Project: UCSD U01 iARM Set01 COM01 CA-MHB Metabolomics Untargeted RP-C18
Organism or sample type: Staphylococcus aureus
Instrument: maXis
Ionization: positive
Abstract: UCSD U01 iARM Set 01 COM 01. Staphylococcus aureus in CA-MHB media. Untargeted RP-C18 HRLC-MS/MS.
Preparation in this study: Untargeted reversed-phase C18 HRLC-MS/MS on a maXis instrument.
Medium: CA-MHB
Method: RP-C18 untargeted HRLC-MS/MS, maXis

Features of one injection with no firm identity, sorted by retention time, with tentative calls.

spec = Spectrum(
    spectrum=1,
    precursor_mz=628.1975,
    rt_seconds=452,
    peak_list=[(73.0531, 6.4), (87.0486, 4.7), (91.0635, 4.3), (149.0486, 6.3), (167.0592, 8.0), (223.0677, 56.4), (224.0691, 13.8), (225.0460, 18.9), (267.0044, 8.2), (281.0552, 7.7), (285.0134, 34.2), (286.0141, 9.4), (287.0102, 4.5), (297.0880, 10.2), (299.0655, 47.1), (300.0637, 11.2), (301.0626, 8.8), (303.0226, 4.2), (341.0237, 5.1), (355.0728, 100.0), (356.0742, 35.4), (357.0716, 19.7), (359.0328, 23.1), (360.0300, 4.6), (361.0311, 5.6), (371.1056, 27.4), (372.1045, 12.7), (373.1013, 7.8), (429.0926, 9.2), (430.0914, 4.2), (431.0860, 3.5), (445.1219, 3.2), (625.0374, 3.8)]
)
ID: Likely siloxane background ion. Confidence 0.95.

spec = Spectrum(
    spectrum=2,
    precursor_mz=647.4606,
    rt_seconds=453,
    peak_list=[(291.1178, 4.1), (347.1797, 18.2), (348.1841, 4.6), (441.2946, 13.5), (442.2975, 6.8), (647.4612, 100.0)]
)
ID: Ion C42H64O3P+, likely [M+H]+ of C42H63O3P; structure open. Class: Benzene and substituted derivatives. This scan alone may not settle the call. Confidence 0.78.
Chance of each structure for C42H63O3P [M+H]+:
  Irgafos 168, CC(C)(C)c1ccc(OP(Oc2ccc(C(C)(C)C)cc2C(C)(C)C)Oc2ccc(C(C)(C)C)cc2C(C)(C)C)c(C(C)(C)C)c1: 0.30
  tris(2,6-ditert-butylphenyl) phosphite, CC(C)(C)c1cccc(C(C)(C)C)c1OP(Oc1c(C(C)(C)C)cccc1C(C)(C)C)Oc1c(C(C)(C)C)cccc1C(C)(C)C: 0.06
  CC(C)C(c1ccccc1)(C(C)(C)C)P(=O)(Oc1ccc(C(C)(C)C)cc1C(C)(C)C)Oc1ccc(C(C)(C)C)cc1C(C)(C)C: 0.03
  none of these: 0.61
Peak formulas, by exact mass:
  291.1178: C23H15+
  647.4612: C42H64O3P+ (precursor)

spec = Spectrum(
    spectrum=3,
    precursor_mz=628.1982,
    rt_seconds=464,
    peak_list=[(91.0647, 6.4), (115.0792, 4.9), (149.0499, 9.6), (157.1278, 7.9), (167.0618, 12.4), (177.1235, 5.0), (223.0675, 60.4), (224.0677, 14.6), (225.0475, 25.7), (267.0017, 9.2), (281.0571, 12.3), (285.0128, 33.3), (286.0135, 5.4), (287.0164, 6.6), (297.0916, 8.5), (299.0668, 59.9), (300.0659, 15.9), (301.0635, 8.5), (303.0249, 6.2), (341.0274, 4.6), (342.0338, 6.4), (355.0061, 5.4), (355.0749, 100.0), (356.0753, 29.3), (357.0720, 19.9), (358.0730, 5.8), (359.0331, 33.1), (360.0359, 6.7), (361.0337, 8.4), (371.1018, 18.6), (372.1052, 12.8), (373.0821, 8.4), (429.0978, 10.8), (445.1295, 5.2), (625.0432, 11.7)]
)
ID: Likely siloxane background ion. Confidence 0.95.

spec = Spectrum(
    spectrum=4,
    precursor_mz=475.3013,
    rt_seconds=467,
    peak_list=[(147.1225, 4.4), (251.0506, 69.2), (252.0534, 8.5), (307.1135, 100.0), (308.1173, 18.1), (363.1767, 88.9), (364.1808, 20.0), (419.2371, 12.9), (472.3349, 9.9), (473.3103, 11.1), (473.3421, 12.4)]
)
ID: Ion C28H44O4P+, likely [M+H]+ of C28H43O4P; structure open. Much of the strong signal is not assigned to this ion.

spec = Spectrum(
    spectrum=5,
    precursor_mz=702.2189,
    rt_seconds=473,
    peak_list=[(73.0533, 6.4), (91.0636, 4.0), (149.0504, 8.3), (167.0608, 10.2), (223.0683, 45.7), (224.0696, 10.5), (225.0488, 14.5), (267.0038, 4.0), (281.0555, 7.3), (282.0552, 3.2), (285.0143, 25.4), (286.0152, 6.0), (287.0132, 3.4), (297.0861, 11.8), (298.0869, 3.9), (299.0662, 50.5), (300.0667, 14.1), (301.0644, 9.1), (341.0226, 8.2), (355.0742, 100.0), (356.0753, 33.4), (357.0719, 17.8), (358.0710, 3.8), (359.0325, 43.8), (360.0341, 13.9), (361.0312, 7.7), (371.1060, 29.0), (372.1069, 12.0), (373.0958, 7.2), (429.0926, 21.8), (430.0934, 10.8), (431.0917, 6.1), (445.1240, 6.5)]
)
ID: Likely siloxane background ion. Confidence 0.95.

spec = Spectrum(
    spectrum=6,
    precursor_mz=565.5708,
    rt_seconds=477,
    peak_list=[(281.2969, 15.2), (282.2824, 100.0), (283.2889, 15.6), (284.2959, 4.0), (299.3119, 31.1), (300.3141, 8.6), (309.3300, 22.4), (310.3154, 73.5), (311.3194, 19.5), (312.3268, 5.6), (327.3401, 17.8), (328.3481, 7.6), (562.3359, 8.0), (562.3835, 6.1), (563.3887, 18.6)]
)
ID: Best ion formula, uncertain: C36H73N2O2+. The call may need more than this one scan. Much of the strong signal is not assigned to this ion.

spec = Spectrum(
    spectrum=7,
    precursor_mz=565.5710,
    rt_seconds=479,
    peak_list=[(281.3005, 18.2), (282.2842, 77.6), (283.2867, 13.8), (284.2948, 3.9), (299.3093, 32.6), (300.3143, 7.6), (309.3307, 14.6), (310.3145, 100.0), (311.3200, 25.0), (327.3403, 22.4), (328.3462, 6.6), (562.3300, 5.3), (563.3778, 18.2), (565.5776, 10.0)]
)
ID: Best ion formula, uncertain: C36H73N2O2+. The call may need more than this one scan. Much of the strong signal is not assigned to this ion.

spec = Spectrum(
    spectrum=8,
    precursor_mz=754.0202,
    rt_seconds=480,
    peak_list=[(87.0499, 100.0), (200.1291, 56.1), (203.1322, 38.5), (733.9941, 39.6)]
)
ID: Best ion formula, uncertain: C36H21BrNO13+.

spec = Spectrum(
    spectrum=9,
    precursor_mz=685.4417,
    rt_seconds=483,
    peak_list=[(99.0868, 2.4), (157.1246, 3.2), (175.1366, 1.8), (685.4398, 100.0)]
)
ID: Ion formula C42H63NaO4P+; adduct and structure open. Another ion of the same compound would help confirm this.

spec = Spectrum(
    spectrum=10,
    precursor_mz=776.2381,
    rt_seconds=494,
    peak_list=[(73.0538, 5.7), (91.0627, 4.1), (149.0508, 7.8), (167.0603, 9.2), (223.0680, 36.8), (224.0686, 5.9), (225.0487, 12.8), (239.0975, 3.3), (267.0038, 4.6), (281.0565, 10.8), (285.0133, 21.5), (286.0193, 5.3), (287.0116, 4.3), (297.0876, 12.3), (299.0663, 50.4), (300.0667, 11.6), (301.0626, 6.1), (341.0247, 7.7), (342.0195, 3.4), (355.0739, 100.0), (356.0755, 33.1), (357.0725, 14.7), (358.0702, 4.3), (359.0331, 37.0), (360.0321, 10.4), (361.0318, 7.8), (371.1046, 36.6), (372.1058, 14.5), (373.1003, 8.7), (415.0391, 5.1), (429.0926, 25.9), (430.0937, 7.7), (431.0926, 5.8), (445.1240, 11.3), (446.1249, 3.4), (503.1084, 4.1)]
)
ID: Likely siloxane background ion. Confidence 0.95.

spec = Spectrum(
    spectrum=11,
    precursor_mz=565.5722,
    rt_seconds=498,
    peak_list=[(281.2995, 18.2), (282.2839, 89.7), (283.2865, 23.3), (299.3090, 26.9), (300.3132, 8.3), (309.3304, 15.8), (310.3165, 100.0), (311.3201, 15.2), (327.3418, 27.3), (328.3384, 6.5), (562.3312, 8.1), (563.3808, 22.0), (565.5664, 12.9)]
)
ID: Best ion formula, uncertain: C36H73N2O2+. This scan alone may not settle the call. Much of the strong signal is not assigned to this ion.

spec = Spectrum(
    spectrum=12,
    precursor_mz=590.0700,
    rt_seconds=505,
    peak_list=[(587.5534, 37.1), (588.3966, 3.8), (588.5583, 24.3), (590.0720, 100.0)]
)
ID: Likely inorganic or metal-containing ion. This scan alone may not settle the call. Confidence 0.78.

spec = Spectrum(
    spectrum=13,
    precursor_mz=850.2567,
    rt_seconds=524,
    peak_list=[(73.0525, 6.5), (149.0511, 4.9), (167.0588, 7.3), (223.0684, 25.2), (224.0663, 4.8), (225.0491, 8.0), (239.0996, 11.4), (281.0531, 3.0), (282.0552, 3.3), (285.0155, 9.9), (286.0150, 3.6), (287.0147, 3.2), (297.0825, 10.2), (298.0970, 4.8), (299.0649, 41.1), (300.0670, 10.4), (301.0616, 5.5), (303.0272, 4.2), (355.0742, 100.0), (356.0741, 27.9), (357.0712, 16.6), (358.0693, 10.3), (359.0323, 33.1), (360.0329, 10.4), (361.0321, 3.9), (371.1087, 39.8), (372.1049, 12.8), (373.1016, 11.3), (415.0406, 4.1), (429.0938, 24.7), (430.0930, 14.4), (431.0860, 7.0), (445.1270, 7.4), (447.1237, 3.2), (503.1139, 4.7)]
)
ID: Likely siloxane background ion. Confidence 0.95.

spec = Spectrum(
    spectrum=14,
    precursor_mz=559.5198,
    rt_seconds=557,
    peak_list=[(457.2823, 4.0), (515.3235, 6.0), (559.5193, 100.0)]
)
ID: Best ion formula, uncertain: C34H68N2NaO2+. Another ion of the same compound would help confirm this.

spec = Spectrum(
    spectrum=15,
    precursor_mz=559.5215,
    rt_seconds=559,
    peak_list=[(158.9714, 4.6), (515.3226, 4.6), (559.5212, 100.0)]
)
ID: Best ion formula, uncertain: C34H68N2NaO2+. Another ion of the same compound would help confirm this.

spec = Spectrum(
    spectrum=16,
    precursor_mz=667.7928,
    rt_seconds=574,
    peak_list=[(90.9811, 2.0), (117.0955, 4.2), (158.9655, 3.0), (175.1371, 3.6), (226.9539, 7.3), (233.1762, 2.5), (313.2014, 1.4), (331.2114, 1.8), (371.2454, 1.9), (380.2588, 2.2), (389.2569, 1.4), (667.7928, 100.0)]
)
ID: Likely inorganic or metal-containing ion. This scan alone may not settle the call. Confidence 0.52.
